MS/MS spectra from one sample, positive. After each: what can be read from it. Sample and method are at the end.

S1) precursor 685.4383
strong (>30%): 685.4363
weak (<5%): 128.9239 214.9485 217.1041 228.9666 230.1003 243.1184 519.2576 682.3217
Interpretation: Composition C42H63NaO4P+; not identified further. This ion alone may not settle the call. tR 388 s.

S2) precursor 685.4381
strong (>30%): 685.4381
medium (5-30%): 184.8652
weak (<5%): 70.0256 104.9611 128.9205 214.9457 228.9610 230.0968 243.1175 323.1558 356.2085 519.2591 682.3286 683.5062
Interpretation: Best ion formula, uncertain: C42H63NaO4P+. This ion alone may not settle the call. tR 391 s.

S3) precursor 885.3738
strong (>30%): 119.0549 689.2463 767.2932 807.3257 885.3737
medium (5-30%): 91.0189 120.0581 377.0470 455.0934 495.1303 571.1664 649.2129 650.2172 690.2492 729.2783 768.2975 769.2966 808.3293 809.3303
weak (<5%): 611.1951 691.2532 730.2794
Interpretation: Best ion formula, uncertain: C42H61O20+. This ion alone may not settle the call. tR 395 s.
Peaks: m/z 885.3737 C42H61O20+ (precursor); m/z 807.3257 C36H55O20+ (C6H6 lost); m/z 729.2783 C30H49O20+; m/z 649.2129 C31H37O15+; m/z 611.1951 C28H35O15+; m/z 571.1664 C25H31O15+

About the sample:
Species: Paenibacillus
Acquired on: impact HD
Medium: BHI
Treatment: coffee extract
Material: bacterial culture extract
Time: 48 h
Title: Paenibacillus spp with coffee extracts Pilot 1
